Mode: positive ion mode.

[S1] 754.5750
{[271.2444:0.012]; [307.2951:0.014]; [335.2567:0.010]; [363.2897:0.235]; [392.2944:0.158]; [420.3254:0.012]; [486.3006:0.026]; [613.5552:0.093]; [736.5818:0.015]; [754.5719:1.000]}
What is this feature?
Tentatively the lipid PE O-38:4 (C43H80NO7P, [M+H]+). Confidence 0.59. It comes off at 7.6 min.
Peak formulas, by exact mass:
  335.2567 C21H35O3+
  363.2897 C23H39O3+
  420.3254 C22H47NO4P+
  486.3006 C25H45NO6P+
  613.5552 C41H73O3+
  754.5719 C43H81NO7P+ precursor

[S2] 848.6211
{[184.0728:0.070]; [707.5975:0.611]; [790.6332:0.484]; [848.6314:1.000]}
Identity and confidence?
Tentative composition C49H87NO8P+. Confidence 0.88. It comes off at 7.6 min.
Peak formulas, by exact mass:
  184.0728 C5H15NO4P+
  707.5975 C47H79O4+

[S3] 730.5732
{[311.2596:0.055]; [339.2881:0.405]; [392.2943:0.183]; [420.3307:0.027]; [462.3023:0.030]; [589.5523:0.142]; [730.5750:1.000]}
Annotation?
Tentatively the lipid PE O-36:2 (C41H80NO7P, [M+H]+). Confidence 0.53. It comes off at 7.7 min.
Peak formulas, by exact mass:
  311.2596 C19H35O3+
  339.2881 C21H39O3+
  589.5523 C39H73O3+
  730.5750 C41H81NO7P+ precursor

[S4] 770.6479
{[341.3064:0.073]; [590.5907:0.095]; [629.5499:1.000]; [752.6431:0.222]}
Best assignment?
Ion formula C45H88NO8+; adduct and structure open. It comes off at 7.7 min.

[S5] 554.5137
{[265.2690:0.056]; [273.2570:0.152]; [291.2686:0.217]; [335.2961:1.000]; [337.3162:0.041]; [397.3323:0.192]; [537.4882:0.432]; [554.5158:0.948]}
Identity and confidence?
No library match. Candidate ion formulas, none certain: C34H68NO4+, score 0.90. The first would be C34H64O4 as [M+NH4]+. Under C34H68NO4+: fragment formulas: 537.4882 C34H65O4+, 397.3323 C24H45O4+, 291.2686 C20H35O+, 273.2570 C20H33+. Precursor loses NH3 to 537.4882. It comes off at 7.7 min.

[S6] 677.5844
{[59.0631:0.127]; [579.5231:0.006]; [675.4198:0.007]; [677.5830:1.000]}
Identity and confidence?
Tentative composition C41H77N2O5+. Another ion of the same compound would help confirm this. It comes off at 7.8 min.

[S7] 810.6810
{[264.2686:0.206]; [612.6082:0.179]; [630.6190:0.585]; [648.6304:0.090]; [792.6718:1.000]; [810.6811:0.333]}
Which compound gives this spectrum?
Tentatively the lipid HexCer 42:2;O2 (C48H91NO8, [M+H]+). Confidence 0.55. It comes off at 7.9 min.
Peak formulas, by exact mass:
  264.2686 C18H34N+
  612.6082 C42H78NO+
  630.6190 C42H80NO2+
  648.6304 C42H82NO3+
  792.6718 C48H90NO7+
  810.6811 C48H92NO8+ precursor

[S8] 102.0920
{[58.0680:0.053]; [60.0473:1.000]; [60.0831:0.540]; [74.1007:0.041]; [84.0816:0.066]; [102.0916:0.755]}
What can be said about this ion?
Tentative composition C5H12NO+. It comes off at 7.9 min.

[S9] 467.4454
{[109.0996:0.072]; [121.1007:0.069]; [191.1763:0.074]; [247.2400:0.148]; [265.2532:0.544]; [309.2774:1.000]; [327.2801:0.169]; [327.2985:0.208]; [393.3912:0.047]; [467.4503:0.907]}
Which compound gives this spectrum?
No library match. Candidate ion formulas, none certain: C30H59O3+, score 0.68. The first would be C30H58O3 as [M+H]+. Under C30H59O3+: peaks explained: 309.2774 C20H37O2+, 265.2532 C18H33O+, 121.1007 C9H13+. It comes off at 7.9 min.

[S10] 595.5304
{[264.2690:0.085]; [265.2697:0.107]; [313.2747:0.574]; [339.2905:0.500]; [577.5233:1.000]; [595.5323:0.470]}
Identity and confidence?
Ion formula C37H71O5+; adduct and structure open. This scan alone may not settle the call. It comes off at 8.0 min.

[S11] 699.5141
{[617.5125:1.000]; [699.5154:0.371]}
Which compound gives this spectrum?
Reads as inorganic or metal-containing ion. Confidence 0.80. It comes off at 8.0 min.

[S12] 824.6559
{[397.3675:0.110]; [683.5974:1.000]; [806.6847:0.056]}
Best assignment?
Tentative composition C48H91NO7P+. Confidence 0.66. It comes off at 8.0 min.
Peak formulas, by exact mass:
  397.3675 C25H49O3+
  683.5974 C45H79O4+

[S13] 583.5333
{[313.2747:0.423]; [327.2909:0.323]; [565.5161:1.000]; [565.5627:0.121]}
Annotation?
Tentative composition C36H71O5+. It comes off at 8.0 min.
Peak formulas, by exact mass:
  313.2747 C19H37O3+
  327.2909 C20H39O3+
  565.5161 C36H69O4+

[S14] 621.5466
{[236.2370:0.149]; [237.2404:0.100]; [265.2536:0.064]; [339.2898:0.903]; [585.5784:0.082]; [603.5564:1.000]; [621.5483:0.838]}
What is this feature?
Ion formula C39H73O5+; adduct and structure open. Another ion of the same compound would help confirm this. It comes off at 8.0 min.

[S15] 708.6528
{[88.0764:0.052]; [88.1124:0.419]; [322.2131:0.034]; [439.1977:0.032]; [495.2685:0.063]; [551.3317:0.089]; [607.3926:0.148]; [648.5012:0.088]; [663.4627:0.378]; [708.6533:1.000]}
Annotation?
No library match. Formula: undetermined. By mass alone: 88.1124 C5H14N+, 88.0764 C4H10NO+. It comes off at 8.1 min.

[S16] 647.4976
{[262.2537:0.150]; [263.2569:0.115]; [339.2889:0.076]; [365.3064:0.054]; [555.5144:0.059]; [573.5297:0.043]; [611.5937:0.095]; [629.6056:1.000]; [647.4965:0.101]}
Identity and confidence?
Tentative composition C38H72KO5+. Another ion of the same compound would help confirm this. It comes off at 8.2 min.

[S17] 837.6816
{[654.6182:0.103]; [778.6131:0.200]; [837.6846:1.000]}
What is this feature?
Lipid SM 42:1;O2 (C47H95N2O6P, [M+Na]+); chains and positions are not fixed. Confidence 0.94. It comes off at 8.2 min.
Peak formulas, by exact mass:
  778.6131 C44H86NNaO6P+
  837.6846 C47H95N2NaO6P+ precursor

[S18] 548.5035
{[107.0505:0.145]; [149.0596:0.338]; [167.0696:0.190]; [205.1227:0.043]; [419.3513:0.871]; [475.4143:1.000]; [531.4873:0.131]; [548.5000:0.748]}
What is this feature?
[M+NH4]+ of C35H62O3; probably Irganox 1076, CCCCCCCCCCCCCCCCCCOC(=O)CCc1cc(C(C)(C)C)c(O)c(C(C)(C)C)c1 or a near isomer. Confidence 0.77. It comes off at 8.2 min.
Possible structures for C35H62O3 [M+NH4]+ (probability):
  Irganox 1076, CCCCCCCCCCCCCCCCCCOC(=O)CCc1cc(C(C)(C)C)c(O)c(C(C)(C)C)c1, p=77%
  octadecyl 3-(2,3-ditert-butyl-4-hydroxyphenyl)propanoate, CCCCCCCCCCCCCCCCCCOC(=O)CCc1ccc(O)c(C(C)(C)C)c1C(C)(C)C, p=3%
  not listed, p=20%
Peak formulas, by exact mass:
  149.0596 C9H9O2+
  167.0696 C9H11O3+
  205.1227 C13H17O2+
  419.3513 C27H47O3+
  475.4143 C31H55O3+
  548.5000 C35H66NO3+ precursor

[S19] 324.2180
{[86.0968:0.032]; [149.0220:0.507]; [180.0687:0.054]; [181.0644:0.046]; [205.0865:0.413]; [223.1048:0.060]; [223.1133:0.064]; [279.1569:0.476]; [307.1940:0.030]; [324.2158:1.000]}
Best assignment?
Tentative composition C18H30NO4+. This spectrum alone may not be enough to confirm it. It comes off at 8.3 min.

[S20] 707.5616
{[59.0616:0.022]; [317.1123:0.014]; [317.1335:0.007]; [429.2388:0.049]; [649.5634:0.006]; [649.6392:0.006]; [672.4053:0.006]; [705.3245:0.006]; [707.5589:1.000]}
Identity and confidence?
Tentative composition C44H76NaO5+. Another ion of the same compound would help confirm this. It comes off at 8.3 min.

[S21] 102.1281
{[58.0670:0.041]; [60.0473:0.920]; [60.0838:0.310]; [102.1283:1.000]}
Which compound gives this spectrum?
Tentative composition C6H16N+. Some main peaks are unassigned, so the spectrum may be mixed. It comes off at 8.3 min.

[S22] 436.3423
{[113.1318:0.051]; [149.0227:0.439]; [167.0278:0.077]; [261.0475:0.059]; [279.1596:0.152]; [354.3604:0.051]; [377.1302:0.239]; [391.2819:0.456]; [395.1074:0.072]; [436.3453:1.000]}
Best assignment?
Tentative composition C26H46NO4+. This spectrum alone may not be enough to confirm it. It comes off at 8.3 min.

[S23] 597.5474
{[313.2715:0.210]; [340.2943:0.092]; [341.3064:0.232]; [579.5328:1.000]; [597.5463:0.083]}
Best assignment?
Tentative composition C37H73O5+. It comes off at 8.4 min.
Peak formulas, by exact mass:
  341.3064 C21H41O3+
  579.5328 C37H71O4+
  597.5463 C37H73O5+ precursor

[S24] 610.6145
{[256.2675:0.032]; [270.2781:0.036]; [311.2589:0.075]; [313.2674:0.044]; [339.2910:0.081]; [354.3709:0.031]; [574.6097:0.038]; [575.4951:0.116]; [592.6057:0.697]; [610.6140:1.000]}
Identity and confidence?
Tentatively the lipid Cer 39:0;O2 (C39H79NO3, [M+H]+). This scan alone may not settle the call. Confidence 0.87. It comes off at 8.4 min.
Peak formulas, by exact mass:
  270.2781 C17H36NO+
  311.2589 C19H35O3+
  592.6057 C39H78NO2+
  610.6140 C39H80NO3+ precursor

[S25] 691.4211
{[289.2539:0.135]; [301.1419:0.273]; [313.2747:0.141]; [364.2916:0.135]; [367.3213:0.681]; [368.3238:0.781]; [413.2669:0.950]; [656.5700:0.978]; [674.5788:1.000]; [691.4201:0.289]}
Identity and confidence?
Tentative composition C40H60NaO8+. This scan alone may not settle the call. It comes off at 8.4 min.

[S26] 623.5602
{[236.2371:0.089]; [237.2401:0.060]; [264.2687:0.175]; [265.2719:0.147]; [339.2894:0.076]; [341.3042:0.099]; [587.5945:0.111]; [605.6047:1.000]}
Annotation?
Ion formula C39H75O5+; adduct and structure open. Some main peaks are unassigned, so the spectrum may be mixed. It comes off at 8.5 min.

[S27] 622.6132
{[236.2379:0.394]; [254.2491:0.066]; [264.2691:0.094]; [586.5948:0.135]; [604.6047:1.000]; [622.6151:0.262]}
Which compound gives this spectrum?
Tentatively the lipid Cer 40:1;O2 (C40H79NO3, [M+H]+). Confidence 0.56. It comes off at 8.5 min.
Peak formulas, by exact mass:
  236.2379 C16H30N+
  254.2491 C16H32NO+
  264.2691 C18H34N+
  586.5948 C40H76NO+
  604.6047 C40H78NO2+
  622.6151 C40H80NO3+ precursor

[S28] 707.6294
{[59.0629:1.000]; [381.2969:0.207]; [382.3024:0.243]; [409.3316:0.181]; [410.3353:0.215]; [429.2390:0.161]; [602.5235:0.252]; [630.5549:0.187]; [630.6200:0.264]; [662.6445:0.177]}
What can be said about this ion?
Ion formula C43H83N2O5+; adduct and structure open. Another ion of the same compound would help confirm this. It comes off at 8.6 min.

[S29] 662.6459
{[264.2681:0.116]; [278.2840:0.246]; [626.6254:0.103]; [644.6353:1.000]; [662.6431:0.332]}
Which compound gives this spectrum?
Tentatively the lipid Cer 43:2;O2 (C43H83NO3, [M+H]+). Confidence 0.59. It comes off at 8.7 min.
Peak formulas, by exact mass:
  264.2681 C18H34N+
  278.2840 C19H36N+
  626.6254 C43H80NO+
  644.6353 C43H82NO2+
  662.6431 C43H84NO3+ precursor

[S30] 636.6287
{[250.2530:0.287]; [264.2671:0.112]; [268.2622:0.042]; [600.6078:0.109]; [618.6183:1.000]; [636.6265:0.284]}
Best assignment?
Tentatively the lipid Cer 41:1;O2 (C41H81NO3, [M+H]+). Confidence 0.54. It comes off at 8.7 min.
Peak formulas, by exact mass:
  250.2530 C17H32N+
  264.2671 C18H34N+
  268.2622 C17H34NO+
  600.6078 C41H78NO+
  618.6183 C41H80NO2+
  636.6265 C41H82NO3+ precursor

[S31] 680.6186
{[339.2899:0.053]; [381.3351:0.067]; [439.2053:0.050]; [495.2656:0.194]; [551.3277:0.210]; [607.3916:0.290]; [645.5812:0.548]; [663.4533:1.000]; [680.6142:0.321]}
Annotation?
Tentative composition C42H82NO5+. Some main peaks are unassigned, so the spectrum may be mixed. It comes off at 8.7 min.

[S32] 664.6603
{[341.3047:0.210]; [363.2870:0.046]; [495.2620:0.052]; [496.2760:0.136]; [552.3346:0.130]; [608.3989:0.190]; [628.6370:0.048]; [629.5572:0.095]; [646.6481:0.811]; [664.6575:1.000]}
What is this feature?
Tentatively the lipid Cer 43:1;O2 (C43H85NO3, [M+H]+). Confidence 0.53. It comes off at 8.8 min.
Peak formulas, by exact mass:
  341.3047 C21H41O3+
  628.6370 C43H82NO+
  646.6481 C43H84NO2+
  664.6575 C43H86NO3+ precursor

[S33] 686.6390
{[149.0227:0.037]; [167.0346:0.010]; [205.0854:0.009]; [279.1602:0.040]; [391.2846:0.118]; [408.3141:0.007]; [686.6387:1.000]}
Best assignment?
Tentative composition C43H85NNaO3+. Another ion of the same compound would help confirm this. It comes off at 8.8 min.

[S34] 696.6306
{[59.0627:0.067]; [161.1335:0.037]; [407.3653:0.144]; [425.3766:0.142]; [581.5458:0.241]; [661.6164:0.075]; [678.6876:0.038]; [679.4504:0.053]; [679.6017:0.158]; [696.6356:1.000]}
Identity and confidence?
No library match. Formula: undetermined. Precursor loses NH3 to 679.6017. By mass alone: 161.1335 C12H17+. It comes off at 8.8 min.

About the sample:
Source: Homo sapiens
Study design: Lipidomics of HuH-7_Lok liver cell lines with stable overexpression or shRNA knockdown of NAFLD-associated genes such as PNPLA3, GCKR, PPP1R3B and TM6SF2. All cells were loaded with oleate-BSA before collection. The design compares modified lines with vector or non-targeting controls.
Genotype: PPP1R3B knockdown (shRNA)
Material: HuH-7_Lok liver cell line cells
Treatment: BSA-oleate
Dose: 200 µM oleate for 24 h
Strain: HuH-7_Lok
Medium: delipidated serum DMEM
Study: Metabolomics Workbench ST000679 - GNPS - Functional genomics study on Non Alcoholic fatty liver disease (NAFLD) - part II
Tags: Metabolomics Workbench, ST000679, MS analysis
MassIVE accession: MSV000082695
